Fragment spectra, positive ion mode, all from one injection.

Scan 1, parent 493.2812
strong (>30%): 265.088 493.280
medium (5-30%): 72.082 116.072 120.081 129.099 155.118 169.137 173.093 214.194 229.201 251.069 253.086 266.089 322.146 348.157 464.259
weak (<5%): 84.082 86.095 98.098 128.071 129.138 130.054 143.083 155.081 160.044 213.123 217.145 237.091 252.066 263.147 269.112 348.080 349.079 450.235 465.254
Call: Ion C28H37N4O4+, likely [M+H]+ of C28H36N4O4; structure open. This scan alone may not settle the call. tR 191 s.
Annotated peaks: 84.082 = C5H10N+ | 116.072 = C5H10NO2+ | 120.081 = C8H10N+ | 128.071 = C6H10NO2+ | 143.083 = C6H11N2O2+ | 155.118 = C8H15N2O+ | 173.093 = C7H13N2O3+ | 251.069 = C14H9N3O2+• | 252.066 = C15H10NO3+ | 253.086 = C16H13O3+ | 265.088 = C17H13O3+ | 322.146 = C20H20NO3+ | 464.259 = C27H34N3O4+ | 493.280 = C28H37N4O4+ precursor
Ranked candidates for C28H36N4O4 [M+H]+: O=C1C2c3cc(ccc3OC2c2ccc(O)cc2)C2CC(O)=NCCCN1CCCCNCCCN2 (0.22) | O=C1CC2NCCCNCCCCN(CCCN1)C(=O)C=Cc1ccc(O)c(c1)Oc1ccc2cc1 (0.12) | O=C1CC2NCCCNCCCCN(CCCN1)C(=O)C1c3c(cccc32)OC1c1ccc(O)cc1 (0.12) | other (0.54)

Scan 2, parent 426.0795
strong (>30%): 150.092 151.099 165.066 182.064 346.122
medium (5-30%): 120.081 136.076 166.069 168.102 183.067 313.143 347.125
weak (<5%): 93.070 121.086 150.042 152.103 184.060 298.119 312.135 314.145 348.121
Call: Ion C17H20N3O6S2+, likely [M+H]+ of C17H19N3O6S2; structure open. tR 196 s.
Annotated peaks: 120.081 = C8H10N+ | 136.076 = C8H10NO+ | 150.092 = C9H12NO+ | 151.099 = C9H13NO+• | 165.066 = C8H9N2O2+ | 168.102 = C9H14NO2+ | 182.064 = C9H12NOS+ | 298.119 = C16H16N3O3+ | 313.143 = C17H19N3O3+• | 346.122 = C17H20N3O3S+ | 348.121 = C16H18N3O6+

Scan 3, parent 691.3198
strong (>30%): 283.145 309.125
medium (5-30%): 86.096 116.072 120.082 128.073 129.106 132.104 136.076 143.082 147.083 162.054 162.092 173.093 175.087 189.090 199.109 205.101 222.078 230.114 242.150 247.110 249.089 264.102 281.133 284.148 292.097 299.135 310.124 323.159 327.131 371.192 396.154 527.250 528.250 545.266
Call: Best ion formula, uncertain: C33H47N4O12+. This scan alone may not settle the call. tR 199 s.
Annotated peaks: 86.096 = C5H12N+ | 116.072 = C5H10NO2+ | 120.082 = C8H10N+ | 136.076 = C8H10NO+ | 143.082 = C6H11N2O2+ | 162.092 = C10H12NO+ | 173.093 = C7H13N2O3+ | 175.087 = C10H11N2O+ | 199.109 = C9H15N2O3+ | 205.101 = C16H13+ | 222.078 = C11H12NO4+ | 230.114 = C9H16N3O4+ | 242.150 = C11H20N3O3+ | 247.110 = C13H15N2O3+ | 249.089 = C12H13N2O4+ | 281.133 = C22H17+ | 283.145 = C17H19N2O2+ | 292.097 = C18H14NO3+ | 309.125 = C18H17N2O3+ | 371.192 = C15H31O10+ | 528.250 = C31H34N3O5+

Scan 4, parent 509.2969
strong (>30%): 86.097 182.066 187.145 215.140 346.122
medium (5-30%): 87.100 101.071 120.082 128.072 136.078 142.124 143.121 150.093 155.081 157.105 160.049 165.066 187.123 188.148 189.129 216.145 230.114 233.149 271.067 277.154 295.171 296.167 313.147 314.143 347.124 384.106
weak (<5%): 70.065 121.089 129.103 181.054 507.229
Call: Ion C25H41N4O7+, likely [M+H]+ of C25H40N4O7; structure open. tR 200 s.
Annotated peaks: 70.065 = C4H8N+ | 86.097 = C5H12N+ | 101.071 = C4H9N2O+ | 120.082 = C8H10N+ | 128.072 = C6H10NO2+ | 129.103 = C6H13N2O+ | 142.124 = C8H16NO+ | 150.093 = C9H12NO+ | 165.066 = C8H9N2O2+ | 182.066 = C5H12NO6+ | 187.145 = C9H19N2O2+ | 189.129 = C13H17O+ | 215.140 = C10H19N2O3+ | 230.114 = C9H16N3O4+ | 271.067 = C9H11N4O6+

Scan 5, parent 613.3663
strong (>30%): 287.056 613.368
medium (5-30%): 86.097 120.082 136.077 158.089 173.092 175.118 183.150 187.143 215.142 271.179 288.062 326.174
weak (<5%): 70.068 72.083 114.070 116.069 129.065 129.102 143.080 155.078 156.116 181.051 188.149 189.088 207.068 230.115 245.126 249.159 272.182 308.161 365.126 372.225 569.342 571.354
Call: Ion C27H49N8O8+, likely [M+H]+ of C27H48N8O8; structure open. This scan alone may not settle the call. tR 203 s.
Annotated peaks: 86.097 = C5H12N+ | 120.082 = C8H10N+ | 136.077 = C8H10NO+ | 173.092 = C7H13N2O3+ | 183.150 = C10H19N2O+ | 189.088 = C7H13N2O4+ | 207.068 = C12H7N4+ | 215.142 = C13H17N3+• | 287.056 = C15H11O6+ | 308.161 = C15H22N3O4+ | 365.126 = C18H21O8+ | 372.225 = C16H30N5O5+ | 569.342 = C25H45N8O7+ | 613.368 = C27H49N8O8+ precursor

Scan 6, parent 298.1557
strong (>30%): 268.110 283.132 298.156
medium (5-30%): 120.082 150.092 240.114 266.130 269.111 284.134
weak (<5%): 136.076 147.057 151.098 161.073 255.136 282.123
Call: [M+H]+ of C17H19N3O2; best candidate, uncertain: COc1ccc2nc(Cc3ncc(C)c(OC)c3C)[nH]c2c1. tR 210 s.
Annotated peaks: 120.082 = C8H10N+ | 136.076 = C8H10NO+ | 147.057 = C8H7N2O+ | 150.092 = C9H12NO+ | 240.114 = C14H14N3O+ | 266.130 = C16H16N3O+ | 268.110 = C15H14N3O2+ | 283.132 = C16H17N3O2+• | 298.156 = C17H20N3O2+ precursor
Ranked candidates for C17H19N3O2 [M+H]+: COc1ccc2nc(Cc3ncc(C)c(OC)c3C)[nH]c2c1 (0.52) | C=C1C(C)=C(OC)C(C)=CN1c1nc2ccc(OC)cc2[nH]1 (0.16) | COc1ccc2c(c1)=NC(C)(c1ncc(C)c(OC)c1C)N=2 (0.04) | other (0.28)

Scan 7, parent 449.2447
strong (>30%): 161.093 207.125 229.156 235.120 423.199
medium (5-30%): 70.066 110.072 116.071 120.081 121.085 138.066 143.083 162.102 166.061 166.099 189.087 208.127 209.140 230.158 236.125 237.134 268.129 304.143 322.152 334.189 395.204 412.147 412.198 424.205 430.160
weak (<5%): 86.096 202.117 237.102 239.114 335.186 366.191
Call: Probably not a sample metabolite as such: magnesium adduct ion, MgC17H37N4O8+. tR 222 s.

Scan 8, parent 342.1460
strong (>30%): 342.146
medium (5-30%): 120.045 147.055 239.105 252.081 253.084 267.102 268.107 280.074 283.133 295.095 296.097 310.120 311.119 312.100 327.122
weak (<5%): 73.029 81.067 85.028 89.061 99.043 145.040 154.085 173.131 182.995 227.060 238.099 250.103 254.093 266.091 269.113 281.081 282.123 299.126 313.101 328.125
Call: Best ion formula, uncertain: C18H20N3O4+. tR 222 s.
Annotated peaks: 73.029 = C3H5O2+ | 120.045 = C7H6NO+ | 145.040 = C8H5N2O+ | 147.055 = C8H7N2O+ | 238.099 = C14H12N3O+ | 239.105 = C14H13N3O+• | 254.093 = C14H12N3O2+ | 267.102 = C17H15O3+ | 280.074 = C15H10N3O3+ | 299.126 = C16H17N3O3+• | 310.120 = C17H16N3O3+ | 312.100 = C16H14N3O4+ | 327.122 = C17H17N3O4+• | 342.146 = C18H20N3O4+ precursor

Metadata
Species: Acinonyx jubatus
Instrument: maXis
Study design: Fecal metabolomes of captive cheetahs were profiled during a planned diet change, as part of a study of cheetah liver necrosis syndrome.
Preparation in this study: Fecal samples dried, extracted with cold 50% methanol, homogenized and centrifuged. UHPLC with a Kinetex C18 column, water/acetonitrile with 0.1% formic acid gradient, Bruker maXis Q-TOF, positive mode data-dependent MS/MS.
This injection: treatment: beef-only diet; material: feces; method: C18 UHPLC, maXis Q-TOF, positive mode; extract: 50% methanol
Title: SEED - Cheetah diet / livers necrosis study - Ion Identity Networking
